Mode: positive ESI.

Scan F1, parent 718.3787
strong (>30%): 302.1505 [C16H20N3O3+] 155.0817 [C7H11N2O2+] 70.0659 [C4H8N+] 120.0812 [C8H10N+] 373.2242 86.0971 [C5H12N+] 274.1555 [C15H20N3O2+]
medium (5-30%): 207.0656 [C11H11O4+] 72.0816 [C4H10N+] 401.2189 219.1496 [C13H19N2O+] 377.1461 211.1446 [C11H19N2O2+] 201.1240 [C9H17N2O3+] 183.1496 [C10H19N2O+] 175.0394 [C10H7O3+] 172.1081 [C7H14N3O2+] 247.1448 [C14H19N2O2+] 337.1510 177.0549 [C10H9O3+] 116.0710 [C5H10NO2+] 518.2991
Annotation: Likely formula C34H51N7O10 ([M+H]+, ion C34H52N7O10+). Estimated probability 0.75. RT 9.5 min.

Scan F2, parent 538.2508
strong (>30%): 86.0971 [C5H12N+] 120.0812 [C8H10N+] 201.1239 [C9H17N2O3+] 70.0660 [C4H8N+] 166.0866 [C9H12NO2+] 72.0816 [C4H10N+]
medium (5-30%): 211.1448 [C11H19N2O2+] 183.1497 [C10H19N2O+] 116.0710 [C5H10NO2+] 197.1292 [C10H17N2O2+] 213.1239 [C10H17N2O3+] 223.1081 [C11H15N2O3+] 310.2131 [C16H28N3O3+] 229.1549 [C11H21N2O3+] 136.0760 [C8H10NO+] 145.0612 [C5H9N2O3+] 84.0815 [C5H10N+] 229.1195 [C10H17N2O4+] 110.0718 [C5H8N3+] 425.2776 242.0779 [C9H12N3O5+] 235.1079 [C12H15N2O3+]
Annotation: Likely formula C24H35N5O9 ([M+H]+, ion C24H36N5O9+). Estimated probability 0.80. RT 9.5 min.

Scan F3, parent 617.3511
strong (>30%): 86.0971 [C5H12N+] 201.1239 [C9H17N2O3+]
medium (5-30%): 229.1187 [C10H17N2O4+] 72.0816 [C4H10N+] 70.0660 [C4H8N+] 245.0768 302.0995 [C11H16N3O7+] 258.1452 [C11H20N3O4+] 116.0711 [C5H10NO2+] 120.0813 [C8H10N+] 159.0768 [C6H11N2O3+] 171.1132 [C8H15N2O2+] 215.1394 [C10H19N2O3+] 286.1400 217.0822 [C8H13N2O5+] 84.0815 [C5H10N+] 143.1181 [C7H15N2O+] 187.0719 [C7H11N2O4+] 132.1022 [C6H14NO2+] 102.0555 [C4H8NO2+] 243.1338 74.0608 [C3H8NO+]
Annotation: Tentative composition C27H49N6O10+. Estimated probability 0.69. RT 9.5 min.

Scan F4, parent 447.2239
strong (>30%): 86.0971 [C5H12N+] 188.0711 [C11H10NO2+] 270.1244 [C15H16N3O2+] 157.0611 [C6H9N2O3+] 215.1395 [C10H19N2O3+] 132.1022 [C6H14NO2+]
medium (5-30%): 159.0920 [C10H11N2+] 187.0871 [C11H11N2O+] 130.0655 [C9H8N+] 132.0812 [C9H10N+] 70.0660 [C4H8N+] 288.1351 [C15H18N3O3+] 197.1289 [C10H17N2O2+] 280.1087 201.1238 [C9H17N2O3+] 72.0816 [C4H10N+] 205.0980 [C11H13N2O2+] 84.0815 [C5H10N+] 116.0711 [C5H10NO2+] 120.0813 [C8H10N+] 84.0451 [C4H6NO+] 301.1549 [C17H21N2O3+]
Annotation: [M+H]+ of C22H30N4O6; a weak lead is CCC(C)C(NC(=O)C(Cc1c[nH]c2ccccc12)NC(=O)C(N)CCC(=O)O)C(=O)O or something close to it. Likely class: Polypeptides. Estimated probability 0.52. RT 9.5 min.

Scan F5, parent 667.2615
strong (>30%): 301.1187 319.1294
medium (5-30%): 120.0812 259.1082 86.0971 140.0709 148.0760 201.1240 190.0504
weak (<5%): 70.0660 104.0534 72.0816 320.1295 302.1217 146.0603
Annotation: By mass alone: 120.0812 C8H10N+, 86.0971 C5H12N+. No confident formula. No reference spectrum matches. RT 9.5 min.

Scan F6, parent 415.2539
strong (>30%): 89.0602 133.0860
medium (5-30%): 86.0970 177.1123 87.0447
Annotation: By mass alone: 89.0602 C4H9O2+, 87.0447 C4H7O2+, 86.0970 C5H12N+. No confident formula. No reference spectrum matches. RT 9.5 min.

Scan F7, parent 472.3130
strong (>30%): 86.0971 [C5H12N+] 200.1396 [C9H18N3O2+]
medium (5-30%): 228.1346 [C10H18N3O3+] 183.1132 [C9H15N2O2+] 155.1181 [C8H15N2O+] 199.1810 [C11H23N2O+] 70.0659 [C4H8N+] 245.1863 [C12H25N2O3+] 141.1025 [C7H13N2O+]
weak (<5%): 143.1181 [C7H15N2O+] 120.0812 [C8H10N+] 72.0816 [C4H10N+] 171.1131 132.1022 341.2187 282.1816 116.0711 201.1236
Annotation: Likely formula C22H41N5O6 ([M+H]+, ion C22H42N5O6+). Estimated probability 0.90. RT 9.6 min.

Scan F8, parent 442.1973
strong (>30%): 120.0811 [C8H10N+] 231.1132 [C13H15N2O2+] 166.0865 [C9H12NO2+] 249.1238 [C13H17N2O3+]
medium (5-30%): 86.0971 [C5H12N+] 136.0760 [C8H10NO+] 70.0660 [C4H8N+] 186.0918 [C12H12NO+] 72.0816 [C4H10N+] 102.0555 [C4H8NO2+]
weak (<5%): 249.1602 [C14H21N2O2+] 84.0815 [C5H10N+] 204.1026 [C12H14NO2+] 84.0451 [C4H6NO+] 116.0711 [C5H10NO2+] 147.0588 114.0667 183.1496
Annotation: [M+H]+ of C23H27N3O6; probably Glu-Phe-Phe, NC(CCC(=O)O)C(=O)NC(Cc1ccccc1)C(=O)NC(Cc1ccccc1)C(=O)O or a near isomer. Estimated probability 0.73. RT 9.6 min.
Ranked candidates for C23H27N3O6 [M+H]+: 73% Glu-Phe-Phe, NC(CCC(=O)O)C(=O)NC(Cc1ccccc1)C(=O)NC(Cc1ccccc1)C(=O)O | 27% not listed

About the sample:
Source: Mus musculus
Mass spectrometer: Q-Exactive
Study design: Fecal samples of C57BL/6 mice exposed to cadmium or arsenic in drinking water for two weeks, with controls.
This injection: time: 2 weeks exposure; strain: C57BL/6; medium: drinking water; method: nanoLC Q-Exactive positive DDA; material: feces
Study: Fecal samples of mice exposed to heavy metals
